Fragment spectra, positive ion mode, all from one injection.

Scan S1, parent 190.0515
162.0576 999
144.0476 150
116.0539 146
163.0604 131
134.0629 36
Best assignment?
Best ion formula, uncertain: C7H12NO3S+. This scan alone may not settle the call. RT = 77 s

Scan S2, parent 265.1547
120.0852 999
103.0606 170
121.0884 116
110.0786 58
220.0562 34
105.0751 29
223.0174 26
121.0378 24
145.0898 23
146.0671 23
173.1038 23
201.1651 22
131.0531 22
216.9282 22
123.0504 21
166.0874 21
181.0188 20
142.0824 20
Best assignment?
Likely formula C14H20N2O3 ([M+H]+, ion C14H21N2O3+). Some main peaks are unassigned, so the spectrum may be mixed. RT = 95 s

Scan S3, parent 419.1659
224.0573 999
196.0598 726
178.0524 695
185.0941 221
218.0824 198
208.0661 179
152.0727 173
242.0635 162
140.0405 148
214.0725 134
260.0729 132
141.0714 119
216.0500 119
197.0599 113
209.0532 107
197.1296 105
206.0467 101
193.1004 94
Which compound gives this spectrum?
By mass alone: 152.0727 C8H10NO2+, 141.0714 C11H9+. Tentative formulas, best first: C18H31N2O5S2+ 0.11. RT = 97 s

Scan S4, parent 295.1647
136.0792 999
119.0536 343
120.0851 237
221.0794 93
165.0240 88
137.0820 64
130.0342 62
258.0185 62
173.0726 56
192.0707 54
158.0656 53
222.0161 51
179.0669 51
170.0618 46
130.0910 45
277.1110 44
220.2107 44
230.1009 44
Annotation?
Likely formula C15H22N2O4 ([M+H]+, ion C15H23N2O4+). Some main peaks are unassigned, so the spectrum may be mixed. RT = 98 s

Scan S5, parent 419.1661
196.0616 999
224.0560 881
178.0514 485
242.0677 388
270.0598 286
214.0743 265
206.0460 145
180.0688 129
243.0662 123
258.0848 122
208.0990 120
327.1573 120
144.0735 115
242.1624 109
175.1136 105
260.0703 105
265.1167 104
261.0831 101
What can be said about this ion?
Tentative formulas, best first: C17H27N2O10+ 0.17. RT = 98 s

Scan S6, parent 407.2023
133.0520 999 C8H7NO+•
248.1136 698 C10H18NO6+
262.1314 619 C11H20NO6+
130.0908 531
244.1177 347 C11H18NO5+
230.1042 170 C10H16NO5+
115.0465 126
202.1121 99
245.1273 77
182.0795 71
170.0639 70
136.0841 66
131.0961 60
229.1530 58
249.1090 57 C9H17N2O6+
130.0492 56
155.1206 55
201.1231 55 C9H17N2O3+
Identity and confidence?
Best ion formula, uncertain: C17H31N2O9+. RT = 126 s

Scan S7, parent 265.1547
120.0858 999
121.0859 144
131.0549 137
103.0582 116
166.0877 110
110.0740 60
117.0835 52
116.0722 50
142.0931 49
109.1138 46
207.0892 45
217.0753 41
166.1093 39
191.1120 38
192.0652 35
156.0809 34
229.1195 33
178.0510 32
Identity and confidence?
Ion formula C14H21N2O3+; adduct and structure open. This scan alone may not settle the call. Some main peaks are unassigned, so the spectrum may be mixed. RT = 128 s

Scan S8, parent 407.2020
133.0530 999 C8H7NO+•
262.1291 865 C11H20NO6+
244.1181 268 C11H18NO5+
248.1128 263 C10H18NO6+
130.0880 213 C6H12NO2+
134.0560 120
263.1316 97
120.0867 78
226.1214 76
115.0437 75
216.1251 73 C10H18NO4+
407.2059 71 precursor
147.0822 70 C10H11O+
230.1118 70
230.1408 66 C11H20NO4+
250.0909 65
193.1019 61 C15H13+
161.0487 53
Which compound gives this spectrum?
Best ion formula, uncertain: C17H31N2O9+. This scan alone may not settle the call. RT = 128 s

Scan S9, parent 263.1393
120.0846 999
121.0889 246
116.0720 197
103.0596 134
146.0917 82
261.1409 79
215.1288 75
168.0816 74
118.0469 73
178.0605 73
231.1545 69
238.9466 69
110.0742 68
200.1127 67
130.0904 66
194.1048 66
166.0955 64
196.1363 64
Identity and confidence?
Likely formula C14H18N2O3 ([M+H]+, ion C14H19N2O3+). Some main peaks are unassigned, so the spectrum may be mixed. RT = 134 s

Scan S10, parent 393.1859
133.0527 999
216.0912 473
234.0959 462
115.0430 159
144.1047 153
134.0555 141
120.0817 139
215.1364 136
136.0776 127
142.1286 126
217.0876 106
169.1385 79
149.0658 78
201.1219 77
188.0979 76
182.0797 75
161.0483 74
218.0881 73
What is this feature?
By mass alone: 136.0776 C8H10NO+, 120.0817 C8H10N+. RT = 135 s

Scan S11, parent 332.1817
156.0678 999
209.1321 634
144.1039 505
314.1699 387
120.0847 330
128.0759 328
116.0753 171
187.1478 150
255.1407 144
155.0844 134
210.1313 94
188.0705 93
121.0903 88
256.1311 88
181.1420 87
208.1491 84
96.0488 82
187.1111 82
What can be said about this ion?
Likely formula C14H25N3O6 ([M+H]+, ion C14H26N3O6+). RT = 136 s

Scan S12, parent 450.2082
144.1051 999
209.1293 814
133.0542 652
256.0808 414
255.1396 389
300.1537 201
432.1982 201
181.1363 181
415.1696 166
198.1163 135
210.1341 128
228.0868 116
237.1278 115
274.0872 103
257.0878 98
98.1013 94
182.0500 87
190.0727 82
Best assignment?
Unassigned. RT = 138 s

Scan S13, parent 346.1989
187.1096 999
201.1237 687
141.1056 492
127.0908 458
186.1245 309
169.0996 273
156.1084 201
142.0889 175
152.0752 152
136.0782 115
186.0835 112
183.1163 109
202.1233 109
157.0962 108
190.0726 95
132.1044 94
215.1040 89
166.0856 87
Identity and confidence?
Best ion formula, uncertain: C15H28N3O6+. This scan alone may not settle the call. RT = 140 s

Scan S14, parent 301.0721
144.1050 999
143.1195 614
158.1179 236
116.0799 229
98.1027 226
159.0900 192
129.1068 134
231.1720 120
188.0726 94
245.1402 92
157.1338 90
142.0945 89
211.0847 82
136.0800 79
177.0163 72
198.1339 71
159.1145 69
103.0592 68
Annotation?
By mass alone: 143.1195 C7H15N2O+. RT = 141 s

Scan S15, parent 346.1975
187.1097 999 C8H15N2O3+
201.1248 796 C9H17N2O3+
169.0985 382 C8H13N2O2+
127.0941 313
141.1076 273
142.0872 262 C7H12NO2+
186.1239 201 C8H16N3O2+
184.0984 177 C9H14NO3+
202.1239 166 C13H16NO+
188.1142 153
156.1082 145
200.1408 138 C9H18N3O2+
215.0974 113
166.0890 101
132.1078 96
140.0720 93 C7H10NO2+
152.0519 93
198.0812 93
Identity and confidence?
Likely formula C15H27N3O6 ([M+H]+, ion C15H28N3O6+). This scan alone may not settle the call. RT = 142 s

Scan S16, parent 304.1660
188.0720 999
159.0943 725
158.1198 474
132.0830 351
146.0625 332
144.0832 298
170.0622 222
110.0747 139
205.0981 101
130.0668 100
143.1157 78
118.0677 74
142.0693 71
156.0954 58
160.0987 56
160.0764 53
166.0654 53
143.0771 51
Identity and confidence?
Ion formula C16H22N3O3+; adduct and structure open. This scan alone may not settle the call. Some main peaks are unassigned, so the spectrum may be mixed. RT = 151 s

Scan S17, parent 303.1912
158.1194 999 C8H16NO2+
98.1023 167
159.1226 126
144.1053 110
159.0952 65
102.0586 54
116.0720 41 C5H10NO2+
188.0735 37
96.0514 35
99.1036 33
129.1061 28
132.0857 24
120.0889 20
160.1247 20
Annotation?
Likely formula C14H26N2O5 ([M+H]+, ion C14H27N2O5+). Class: Carboxylic acids and derivatives. RT = 156 s

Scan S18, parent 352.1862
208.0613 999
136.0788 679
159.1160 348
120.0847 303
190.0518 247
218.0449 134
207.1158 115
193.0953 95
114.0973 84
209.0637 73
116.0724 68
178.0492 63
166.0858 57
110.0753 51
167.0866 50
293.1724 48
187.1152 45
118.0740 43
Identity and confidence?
Likely formula C17H25N3O5 ([M+H]+, ion C17H26N3O5+). RT = 161 s

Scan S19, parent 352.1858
208.0622 999 C10H10NO4+
159.1147 770 C7H15N2O2+
136.0794 284
166.0907 230
120.0853 158
190.0512 147 C10H8NO3+
151.0429 115
218.0421 104
160.1186 103
253.1157 96
207.1153 95 C11H15N2O2+
114.0968 85
137.0809 80
129.1072 80
144.0842 70
236.0598 65
196.1098 62 C9H14N3O2+
178.0466 61 C4H8N3O5+
What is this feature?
Best ion formula, uncertain: C17H26N3O5+. RT = 162 s.
Structure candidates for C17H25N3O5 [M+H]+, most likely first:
- Ser-Val-Phe, CC(C)C(NC(=O)C(N)CO)C(=O)NC(Cc1ccccc1)C(=O)O: 0.04
- Val-Tyr-Ala, CC(NC(=O)C(Cc1ccc(O)cc1)NC(=O)C(N)C(C)C)C(=O)O: 0.04
- CC(C)C(NC(=O)C(O)CN)C(=O)NC(Cc1ccccc1)C(=O)O: 0.03
- not listed: 0.89

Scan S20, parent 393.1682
130.0540 999 C8H6N2+•
217.0815 342 C8H13N2O5+
154.0524 176 C10H6N2+•
138.0265 156 C6H6N2S+•
164.0364 156 C8H6NO3+
220.0995 99
201.1262 95
120.0830 95
120.9992 89
190.0500 85 C10H8NO3+
200.0568 72 C8H10NO5+
166.0911 69 C6H16NO2S+
159.0917 69 C10H11N2+
199.0741 66
136.0809 65 C5H14NOS+
171.0807 59 C12H11O+
116.0748 54
102.0618 52
Identity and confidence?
Likely formula C16H28N2O7S ([M+H]+, ion C16H29N2O7S+). RT = 166 s

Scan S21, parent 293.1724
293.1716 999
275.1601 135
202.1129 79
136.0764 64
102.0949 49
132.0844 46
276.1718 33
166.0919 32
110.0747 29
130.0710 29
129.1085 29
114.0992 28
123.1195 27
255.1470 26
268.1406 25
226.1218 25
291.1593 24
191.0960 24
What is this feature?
Best ion formula, uncertain: C15H26NaO4+. This scan alone may not settle the call. RT = 166 s

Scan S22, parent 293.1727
293.1721 999 precursor
275.1625 135 C15H24NaO3+ (loss of H2O)
202.1108 34
110.0722 31
276.1649 26
195.1154 21
115.0586 18
156.1081 18
145.0511 17 C6H9O4+
197.0836 15
201.1245 15 C12H18NaO+ (loss of C3H8O3)
136.0790 15
132.0844 14
102.0970 14
120.0769 13
282.1020 12
139.0894 12
278.1773 12
Annotation?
Best ion formula, uncertain: C15H26NaO4+. This scan alone may not settle the call. RT = 167 s

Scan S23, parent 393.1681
130.0541 999 C8H6N2+•
220.0986 406
217.0839 387 C8H13N2O5+
138.0245 237 C6H6N2S+•
166.0524 202 C11H6N2+•
120.0844 160 C5H14NS+
121.0009 146
192.1018 146 C11H14NO2+
136.0786 141 C5H14NOS+
159.0863 135
200.0572 135 C8H10NO5+
231.1117 131
267.0661 129 C8H15N2O6S+
171.0795 125
164.0376 115
232.1251 114
131.0543 108 C6H11OS+
154.0555 97
Which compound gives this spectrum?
Likely formula C16H28N2O7S ([M+H]+, ion C16H29N2O7S+). RT = 169 s

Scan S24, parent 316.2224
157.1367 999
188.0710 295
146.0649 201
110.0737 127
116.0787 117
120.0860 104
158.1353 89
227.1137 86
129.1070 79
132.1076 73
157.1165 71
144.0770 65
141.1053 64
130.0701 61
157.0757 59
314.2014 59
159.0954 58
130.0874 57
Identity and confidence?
Best ion formula, uncertain: C15H30N3O4+. Some main peaks are unassigned, so the spectrum may be mixed. RT = 170 s

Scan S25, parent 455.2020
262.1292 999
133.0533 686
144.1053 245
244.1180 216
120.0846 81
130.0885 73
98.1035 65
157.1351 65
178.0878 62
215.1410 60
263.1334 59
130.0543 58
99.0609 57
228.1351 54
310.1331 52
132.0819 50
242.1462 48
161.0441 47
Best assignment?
By mass alone: 157.1351 C8H17N2O+, 132.0819 C9H10N+. RT = 172 s

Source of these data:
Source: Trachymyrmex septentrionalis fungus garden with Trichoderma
Mass spectrometer: impact
Sample metadata: extract: dichloromethane-methanol 2:1; material: fungus garden; treatment: Trichoderma sp. JKS1879
Data set: Trachymyrmex septentrionalis fungus garden colonized with Trichoderma sp JKS1879 JKS1921 and JKS1884
Repository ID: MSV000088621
